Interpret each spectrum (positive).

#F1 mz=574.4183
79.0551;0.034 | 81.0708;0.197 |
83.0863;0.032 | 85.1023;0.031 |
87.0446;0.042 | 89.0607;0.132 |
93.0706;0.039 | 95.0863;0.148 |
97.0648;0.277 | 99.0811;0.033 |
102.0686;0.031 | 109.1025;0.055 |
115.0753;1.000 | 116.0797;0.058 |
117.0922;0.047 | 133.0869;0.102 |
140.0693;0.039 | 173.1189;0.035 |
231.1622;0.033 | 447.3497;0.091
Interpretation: C27H60NO11+; most likely C27H56O11 as [M+NH4]+. No structure assigned. Class: Organooxygen compounds. A better scan would help confirm this. Elutes at 230 s.
Assigned peaks: m/z 81.0708 C6H9+ | m/z 87.0446 C4H7O2+ | m/z 89.0607 C4H9O2+ | m/z 95.0863 C7H11+ | m/z 97.0648 C6H9O+ | m/z 115.0753 C6H11O2+ | m/z 133.0869 C6H13O3+
Chance of each structure for C27H56O11 [M+NH4]+: CC(CO)OCC(C)OCC(C)OCC(C)OCC(C)OCC(C)OCC(C)OCCOCCOCCO (in silico) 0.11 | none of these 0.89

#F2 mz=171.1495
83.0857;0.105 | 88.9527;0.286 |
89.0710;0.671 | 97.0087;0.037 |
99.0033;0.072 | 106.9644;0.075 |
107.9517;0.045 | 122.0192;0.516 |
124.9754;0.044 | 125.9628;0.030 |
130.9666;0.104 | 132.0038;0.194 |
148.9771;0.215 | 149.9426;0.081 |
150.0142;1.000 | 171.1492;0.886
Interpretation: Best ion formula, uncertain: C9H19N2O+. This spectrum alone may not be enough to confirm it. Some main peaks are unassigned, so the spectrum may be mixed. Elutes at 222 s.

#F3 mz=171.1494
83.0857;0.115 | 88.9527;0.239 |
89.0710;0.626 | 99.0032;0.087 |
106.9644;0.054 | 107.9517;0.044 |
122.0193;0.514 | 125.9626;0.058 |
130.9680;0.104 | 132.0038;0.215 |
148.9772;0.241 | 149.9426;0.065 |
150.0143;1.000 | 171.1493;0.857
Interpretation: Best ion formula, uncertain: C9H19N2O+. This spectrum alone may not be enough to confirm it. Some main peaks are unassigned, so the spectrum may be mixed. Elutes at 229 s.

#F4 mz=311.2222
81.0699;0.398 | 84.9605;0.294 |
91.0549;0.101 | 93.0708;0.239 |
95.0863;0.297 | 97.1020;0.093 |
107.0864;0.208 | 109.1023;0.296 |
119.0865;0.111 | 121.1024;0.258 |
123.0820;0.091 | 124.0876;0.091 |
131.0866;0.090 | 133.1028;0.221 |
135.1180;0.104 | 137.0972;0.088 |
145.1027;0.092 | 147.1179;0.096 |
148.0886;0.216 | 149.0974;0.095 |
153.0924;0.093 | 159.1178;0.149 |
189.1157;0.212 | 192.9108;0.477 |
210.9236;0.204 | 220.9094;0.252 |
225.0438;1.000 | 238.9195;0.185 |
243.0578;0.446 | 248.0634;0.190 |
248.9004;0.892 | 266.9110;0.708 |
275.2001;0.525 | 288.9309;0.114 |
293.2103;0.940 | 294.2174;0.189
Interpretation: Composition C18H31O4+; not identified further. A better scan would help confirm this. Some main peaks are unassigned, so the spectrum may be mixed. Elutes at 219 s.

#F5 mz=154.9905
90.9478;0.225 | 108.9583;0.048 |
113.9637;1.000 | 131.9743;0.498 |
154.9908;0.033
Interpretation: Likely inorganic or metal-containing ion. Elutes at 222 s.

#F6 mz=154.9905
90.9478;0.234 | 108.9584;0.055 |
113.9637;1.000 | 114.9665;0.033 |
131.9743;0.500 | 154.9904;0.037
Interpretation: Likely inorganic or metal-containing ion. Elutes at 229 s.

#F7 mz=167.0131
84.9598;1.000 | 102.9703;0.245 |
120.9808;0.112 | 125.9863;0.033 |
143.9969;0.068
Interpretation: Likely inorganic or metal-containing ion. Elutes at 220 s.

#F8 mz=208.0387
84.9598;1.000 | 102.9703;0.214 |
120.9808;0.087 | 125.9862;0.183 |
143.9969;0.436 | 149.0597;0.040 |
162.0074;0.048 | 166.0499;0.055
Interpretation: Likely calcium adduct ion: CaC7H10N3O2+. Elutes at 227 s.

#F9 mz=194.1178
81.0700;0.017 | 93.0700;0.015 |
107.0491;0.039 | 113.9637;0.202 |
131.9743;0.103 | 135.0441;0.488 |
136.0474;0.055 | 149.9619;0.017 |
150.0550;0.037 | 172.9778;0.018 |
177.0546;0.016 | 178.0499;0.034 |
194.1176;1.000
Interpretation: Best ion formula, uncertain: C11H16NO2+. Elutes at 225 s.
Assigned peaks: m/z 107.0491 C7H7O+ (C4H9NO lost) | m/z 135.0441 C8H7O2+ (C3H9N lost) | m/z 150.0550 C8H8NO2+ (C3H8 lost) | m/z 194.1176 precursor

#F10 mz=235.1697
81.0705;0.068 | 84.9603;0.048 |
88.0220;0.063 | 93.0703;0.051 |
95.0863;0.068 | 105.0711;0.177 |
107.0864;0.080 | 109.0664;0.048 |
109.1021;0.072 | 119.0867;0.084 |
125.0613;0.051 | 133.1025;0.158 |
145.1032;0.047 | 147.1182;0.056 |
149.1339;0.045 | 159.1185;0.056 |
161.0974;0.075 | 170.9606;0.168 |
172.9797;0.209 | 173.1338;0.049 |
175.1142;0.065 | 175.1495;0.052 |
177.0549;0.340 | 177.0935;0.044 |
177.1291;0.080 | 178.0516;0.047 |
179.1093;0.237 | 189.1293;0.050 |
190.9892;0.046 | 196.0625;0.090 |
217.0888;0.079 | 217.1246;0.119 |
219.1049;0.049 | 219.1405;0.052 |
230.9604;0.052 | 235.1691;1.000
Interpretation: Composition C15H23O2+; not identified further. A better scan would help confirm this. Elutes at 218 s.

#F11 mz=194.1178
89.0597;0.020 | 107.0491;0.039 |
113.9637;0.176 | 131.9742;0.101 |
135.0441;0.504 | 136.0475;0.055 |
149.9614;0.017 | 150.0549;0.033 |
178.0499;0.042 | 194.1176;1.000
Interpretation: Best ion formula, uncertain: C11H16NO2+. Elutes at 218 s.
Assigned peaks: m/z 107.0491 C7H7O+ (C4H9NO lost) | m/z 135.0441 C8H7O2+ (C3H9N lost) | m/z 150.0549 C8H8NO2+ (C3H8 lost) | m/z 194.1176 precursor

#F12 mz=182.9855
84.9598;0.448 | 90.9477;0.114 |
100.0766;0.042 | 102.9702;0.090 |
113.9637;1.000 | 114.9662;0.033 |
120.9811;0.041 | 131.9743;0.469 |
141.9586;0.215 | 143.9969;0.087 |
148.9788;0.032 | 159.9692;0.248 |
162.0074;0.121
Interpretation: Likely inorganic or metal-containing ion. Elutes at 223 s.

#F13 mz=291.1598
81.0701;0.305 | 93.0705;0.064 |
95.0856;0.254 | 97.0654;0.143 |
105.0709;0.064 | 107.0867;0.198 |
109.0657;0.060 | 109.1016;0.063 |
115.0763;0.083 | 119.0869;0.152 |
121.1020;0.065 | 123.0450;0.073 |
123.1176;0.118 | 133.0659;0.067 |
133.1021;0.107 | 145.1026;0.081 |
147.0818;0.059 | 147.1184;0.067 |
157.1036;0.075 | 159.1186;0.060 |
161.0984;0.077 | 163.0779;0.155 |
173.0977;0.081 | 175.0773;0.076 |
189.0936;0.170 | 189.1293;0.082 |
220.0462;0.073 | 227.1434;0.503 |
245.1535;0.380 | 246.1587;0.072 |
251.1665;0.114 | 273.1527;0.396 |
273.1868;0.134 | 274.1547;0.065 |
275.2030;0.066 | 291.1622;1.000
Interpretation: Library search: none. Formula: undetermined. Neutral losses: CH2O2 to 245.1535, CH2O2 + H2O to 227.1434, C5H8O4 to 159.1186, C6H10O4 to 145.1026. Small ions: 133.1021 C10H13+, 123.1176 C9H15+, 123.0450 C7H7O2+, 121.1020 C9H13+, 115.0763 C6H11O2+, 109.1016 C8H13+, 109.0657 C7H9O+, 105.0709 C8H9+, 97.0654 C6H9O+, 95.0856 C7H11+, 93.0705 C7H9+, 81.0701 C6H9+. Elutes at 219 s.

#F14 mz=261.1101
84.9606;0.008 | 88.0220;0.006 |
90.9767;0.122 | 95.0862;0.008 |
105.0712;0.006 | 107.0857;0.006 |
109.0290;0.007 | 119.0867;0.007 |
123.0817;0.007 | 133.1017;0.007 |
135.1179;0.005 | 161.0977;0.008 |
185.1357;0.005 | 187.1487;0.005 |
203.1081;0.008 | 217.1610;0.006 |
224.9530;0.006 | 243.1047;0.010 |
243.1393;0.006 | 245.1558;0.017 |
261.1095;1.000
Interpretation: Best ion formula, uncertain: C13H18NaO4+. This ion alone may not settle the call. Elutes at 224 s.

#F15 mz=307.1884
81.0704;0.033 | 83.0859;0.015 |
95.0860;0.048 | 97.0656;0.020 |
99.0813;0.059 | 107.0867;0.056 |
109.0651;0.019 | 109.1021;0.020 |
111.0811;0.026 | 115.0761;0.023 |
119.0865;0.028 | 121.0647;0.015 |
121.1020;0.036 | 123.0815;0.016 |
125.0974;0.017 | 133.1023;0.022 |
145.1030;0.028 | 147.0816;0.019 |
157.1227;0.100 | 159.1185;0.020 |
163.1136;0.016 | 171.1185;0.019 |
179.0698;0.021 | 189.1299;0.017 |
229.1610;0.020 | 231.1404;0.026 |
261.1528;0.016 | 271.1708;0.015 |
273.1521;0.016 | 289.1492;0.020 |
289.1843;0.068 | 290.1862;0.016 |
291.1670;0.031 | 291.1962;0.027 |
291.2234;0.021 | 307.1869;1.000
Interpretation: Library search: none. Formula: undetermined. Small ions: 157.1227 C9H17O2+, 123.0815 C8H11O+, 121.1020 C9H13+, 115.0761 C6H11O2+, 111.0811 C7H11O+, 109.1021 C8H13+, 109.0651 C7H9O+, 99.0813 C6H11O+, 97.0656 C6H9O+, 95.0860 C7H11+, 83.0859 C6H11+, 81.0704 C6H9+. Elutes at 220 s.

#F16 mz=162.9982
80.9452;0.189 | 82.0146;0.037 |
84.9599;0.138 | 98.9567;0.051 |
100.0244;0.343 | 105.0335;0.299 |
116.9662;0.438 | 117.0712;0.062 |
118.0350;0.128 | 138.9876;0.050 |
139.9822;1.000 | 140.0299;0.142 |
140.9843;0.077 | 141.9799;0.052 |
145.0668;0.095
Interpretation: Likely inorganic or metal-containing ion. A better scan would help confirm this. Elutes at 217 s.

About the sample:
Source: Zea mays
MS platform: Q-Exactive
Preparation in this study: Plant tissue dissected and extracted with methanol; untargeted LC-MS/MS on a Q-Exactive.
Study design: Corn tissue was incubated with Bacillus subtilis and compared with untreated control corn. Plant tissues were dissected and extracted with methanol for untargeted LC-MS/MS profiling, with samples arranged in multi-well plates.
Material: corn plant tissue
Treatment: untreated control
Extract: methanol
Title: Corn-Bacillus Interaction V
Repository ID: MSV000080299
